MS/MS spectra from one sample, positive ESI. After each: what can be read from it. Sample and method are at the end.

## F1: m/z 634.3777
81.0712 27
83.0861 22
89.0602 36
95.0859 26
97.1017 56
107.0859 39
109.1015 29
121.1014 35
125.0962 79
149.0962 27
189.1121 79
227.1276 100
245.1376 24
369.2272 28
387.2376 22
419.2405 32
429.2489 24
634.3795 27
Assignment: Best ion formula, uncertain: C31H56NO12+. Retention 294 s.
Assigned peaks: 83.0861 C6H11+ | 89.0602 C4H9O2+ | 95.0859 C7H11+ | 97.1017 C7H13+ | 107.0859 C8H11+ | 109.1015 C8H13+ | 121.1014 C9H13+ | 149.0962 C10H13O+ | 189.1121 C9H17O4+ | 227.1276 C12H19O4+ | 369.2272 C20H33O6+ | 387.2376 C20H35O7+ | 429.2489 C22H37O8+ | 634.3795 C31H56NO12+ (precursor)

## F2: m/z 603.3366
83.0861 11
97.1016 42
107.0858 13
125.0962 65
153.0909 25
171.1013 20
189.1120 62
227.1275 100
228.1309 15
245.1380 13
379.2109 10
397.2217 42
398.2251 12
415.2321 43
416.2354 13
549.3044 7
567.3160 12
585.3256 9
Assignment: Best ion formula, uncertain: C30H51O12+. Retention 294 s.
Assigned peaks: 83.0861 C6H11+ | 97.1016 C7H13+ | 107.0858 C8H11+ | 153.0909 C9H13O2+ | 171.1013 C9H15O3+ | 189.1120 C9H17O4+ | 227.1275 C12H19O4+ | 245.1380 C12H21O5+ | 379.2109 C21H31O6+ | 397.2217 C21H33O7+ | 415.2321 C21H35O8+ (C9H16O4 lost) | 549.3044 C30H45O9+ (3 H2O lost) | 567.3160 C30H47O10+ (2 H2O lost) | 585.3256 C30H49O11+ (H2O lost)

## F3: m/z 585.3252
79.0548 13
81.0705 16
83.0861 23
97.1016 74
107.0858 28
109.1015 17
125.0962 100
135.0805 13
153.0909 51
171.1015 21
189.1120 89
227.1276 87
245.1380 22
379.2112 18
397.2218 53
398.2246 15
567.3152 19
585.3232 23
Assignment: Best ion formula, uncertain: C30H49O11+. Retention 294 s.
Assigned peaks: 79.0548 C6H7+ | 81.0705 C6H9+ | 83.0861 C6H11+ | 97.1016 C7H13+ | 107.0858 C8H11+ | 109.1015 C8H13+ | 153.0909 C9H13O2+ | 171.1015 C9H15O3+ | 189.1120 C9H17O4+ | 227.1276 C12H19O4+ | 245.1380 C12H21O5+ | 379.2112 C21H31O6+ | 397.2218 C21H33O7+ (C9H16O4 lost) | 567.3152 C30H47O10+ (H2O lost) | 585.3232 C30H49O11+ (precursor)

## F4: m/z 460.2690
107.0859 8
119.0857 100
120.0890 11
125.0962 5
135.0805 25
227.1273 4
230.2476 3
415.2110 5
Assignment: Best ion formula, uncertain: C25H35N5NaO2+. This scan alone may not settle the call. Retention 295 s.
Assigned peaks: 107.0859 C8H11+ | 119.0857 C9H11+ | 415.2110 C23H28N4NaO2+ (C2H7N lost)

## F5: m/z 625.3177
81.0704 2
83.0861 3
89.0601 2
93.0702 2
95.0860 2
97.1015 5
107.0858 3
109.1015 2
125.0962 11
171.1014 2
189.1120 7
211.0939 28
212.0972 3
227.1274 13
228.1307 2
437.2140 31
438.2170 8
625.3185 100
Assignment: Best ion formula, uncertain: C30H50NaO12+. Retention 295 s.
Assigned peaks: 81.0704 C6H9+ | 83.0861 C6H11+ | 89.0601 C4H9O2+ | 93.0702 C7H9+ | 95.0860 C7H11+ | 97.1015 C7H13+ | 107.0858 C8H11+ | 109.1015 C8H13+ | 171.1014 C9H15O3+ | 189.1120 C9H17O4+ | 211.0939 C9H16NaO4+ | 227.1274 C12H19O4+ | 437.2140 C21H34NaO8+ (C9H16O4 lost) | 625.3185 C30H50NaO12+ (precursor)

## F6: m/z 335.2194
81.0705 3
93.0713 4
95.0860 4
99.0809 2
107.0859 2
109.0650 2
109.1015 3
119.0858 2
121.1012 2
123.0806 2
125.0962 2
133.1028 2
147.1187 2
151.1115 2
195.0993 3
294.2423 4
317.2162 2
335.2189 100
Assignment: Composition C18H32NaO4+; not identified further. Retention 295 s.
Assigned peaks: 81.0705 C6H9+ | 95.0860 C7H11+ | 99.0809 C6H11O+ | 107.0859 C8H11+ | 109.0650 C7H9O+ | 109.1015 C8H13+ | 119.0858 C9H11+ | 121.1012 C9H13+ | 151.1115 C10H15O+ (C8H17NaO3 lost) | 195.0993 C9H16NaO3+ (C9H16O lost) | 335.2189 C18H32NaO4+ (precursor)

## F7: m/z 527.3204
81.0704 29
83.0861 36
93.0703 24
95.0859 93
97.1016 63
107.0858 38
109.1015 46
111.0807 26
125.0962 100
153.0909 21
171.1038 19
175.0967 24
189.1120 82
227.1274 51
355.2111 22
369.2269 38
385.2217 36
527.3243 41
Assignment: Candidate ion formulas, none certain: C28H47O9+ 0.75. If C28H47O9+: fragment formulas: 385.2217 C20H33O7+, 369.2269 C20H33O6+, 355.2111 C19H31O6+, 227.1274 C12H19O4+, 189.1120 C9H17O4+, 175.0967 C8H15O4+, 153.0909 C9H13O2+, 111.0807 C7H11O+, 109.1015 C8H13+, 107.0858 C8H11+, 97.1016 C7H13+, 95.0859 C7H11+, 93.0703 C7H9+, 83.0861 C6H11+, 81.0704 C6H9+. Retention 295 s.

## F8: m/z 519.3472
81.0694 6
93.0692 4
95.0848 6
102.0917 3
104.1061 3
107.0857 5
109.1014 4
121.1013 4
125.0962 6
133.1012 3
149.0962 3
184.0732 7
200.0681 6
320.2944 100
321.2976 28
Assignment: Low-mass fragments fit 107.0857 C8H11+, 81.0694 C6H9+. Retention 296 s.

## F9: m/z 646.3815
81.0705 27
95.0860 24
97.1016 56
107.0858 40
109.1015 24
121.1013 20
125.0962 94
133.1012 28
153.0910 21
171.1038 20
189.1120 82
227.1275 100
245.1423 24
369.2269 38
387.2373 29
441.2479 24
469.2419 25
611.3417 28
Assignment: Best ion formula, uncertain: C32H56NO12+. Another ion of the same compound would help confirm this. Retention 296 s.
Assigned peaks: 81.0705 C6H9+ | 95.0860 C7H11+ | 97.1016 C7H13+ | 107.0858 C8H11+ | 109.1015 C8H13+ | 121.1013 C9H13+ | 133.1012 C10H13+ | 153.0910 C9H13O2+ | 171.1038 C12H13N+• | 189.1120 C9H17O4+ | 227.1275 C12H19O4+ | 245.1423 C15H19NO2+• | 369.2269 C20H33O6+ | 387.2373 C20H35O7+ | 441.2479 C23H37O8+ | 469.2419 C24H37O9+ (C8H19NO3 lost) | 611.3417 C32H51O11+ (H2O + NH3 lost)

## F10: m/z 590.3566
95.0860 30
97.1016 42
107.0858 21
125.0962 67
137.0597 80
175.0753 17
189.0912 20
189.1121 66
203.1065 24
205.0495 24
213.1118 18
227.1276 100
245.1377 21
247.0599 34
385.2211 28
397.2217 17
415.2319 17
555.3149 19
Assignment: Low-mass fragments fit 107.0858 C8H11+, 97.1016 C7H13+, 95.0860 C7H11+. Retention 296 s.

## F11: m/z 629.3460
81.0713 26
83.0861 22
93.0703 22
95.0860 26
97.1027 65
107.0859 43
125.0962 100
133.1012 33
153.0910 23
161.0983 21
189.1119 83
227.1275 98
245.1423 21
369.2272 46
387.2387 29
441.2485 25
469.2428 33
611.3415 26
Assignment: Low-mass fragments fit 133.1012 C10H13+, 107.0859 C8H11+, 95.0860 C7H11+, 93.0703 C7H9+, 83.0861 C6H11+. Retention 296 s.

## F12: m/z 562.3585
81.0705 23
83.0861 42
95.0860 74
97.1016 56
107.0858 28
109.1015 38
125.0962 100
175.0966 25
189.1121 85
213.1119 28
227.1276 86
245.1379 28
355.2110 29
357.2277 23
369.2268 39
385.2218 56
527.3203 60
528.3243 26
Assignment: Best ion formula, uncertain: C28H52NO10+. Retention 297 s.
Assigned peaks: 81.0705 C6H9+ | 83.0861 C6H11+ | 95.0860 C7H11+ | 97.1016 C7H13+ | 107.0858 C8H11+ | 109.1015 C8H13+ | 175.0966 C8H15O4+ | 189.1121 C9H17O4+ | 213.1119 C11H17O4+ | 227.1276 C12H19O4+ | 245.1379 C12H21O5+ | 355.2110 C19H31O6+ | 357.2277 C19H33O6+ | 369.2268 C20H33O6+ (C8H19NO4 lost) | 385.2218 C20H33O7+ (C8H19NO3 lost) | 527.3203 C28H47O9+ (H2O + NH3 lost)

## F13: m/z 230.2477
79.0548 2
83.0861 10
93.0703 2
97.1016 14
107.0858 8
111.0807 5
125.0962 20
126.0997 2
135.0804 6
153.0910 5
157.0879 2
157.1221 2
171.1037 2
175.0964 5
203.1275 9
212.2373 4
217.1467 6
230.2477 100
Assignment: Composition C14H32NO+; not identified further. Retention 297 s.

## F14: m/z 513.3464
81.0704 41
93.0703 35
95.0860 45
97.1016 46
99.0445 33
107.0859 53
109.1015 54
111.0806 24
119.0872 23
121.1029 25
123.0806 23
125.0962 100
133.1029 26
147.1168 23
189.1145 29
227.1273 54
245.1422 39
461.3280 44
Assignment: Low-mass fragments fit 147.1168 C11H15+, 111.0806 C7H11O+, 109.1015 C8H13+, 107.0859 C8H11+, 99.0445 C5H7O2+, 97.1016 C7H13+, 95.0860 C7H11+, 93.0703 C7H9+, 81.0704 C6H9+. Retention 297 s.

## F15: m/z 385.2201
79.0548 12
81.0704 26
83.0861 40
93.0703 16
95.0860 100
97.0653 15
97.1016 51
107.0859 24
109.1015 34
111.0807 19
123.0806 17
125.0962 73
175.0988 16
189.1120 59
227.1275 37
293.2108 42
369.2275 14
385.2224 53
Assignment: Best ion formula, uncertain: C20H33O7+. This scan alone may not settle the call. Retention 297 s.
Assigned peaks: 79.0548 C6H7+ | 81.0704 C6H9+ | 83.0861 C6H11+ | 93.0703 C7H9+ | 95.0860 C7H11+ | 97.0653 C6H9O+ | 97.1016 C7H13+ | 107.0859 C8H11+ | 109.1015 C8H13+ | 111.0807 C7H11O+ | 189.1120 C9H17O4+ (C11H16O3 lost) | 227.1275 C12H19O4+ (C8H14O3 lost) | 293.2108 C18H29O3+ (C2H4O4 lost) | 385.2224 C20H33O7+ (precursor)

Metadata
Listed for the study as a whole: Homo sapiens, environmental samples
Mass spectrometer: Orbitrap (Q-Exactive)
Study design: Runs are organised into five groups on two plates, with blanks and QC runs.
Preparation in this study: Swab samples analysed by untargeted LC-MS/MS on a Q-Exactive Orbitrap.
Material: swab
MassIVE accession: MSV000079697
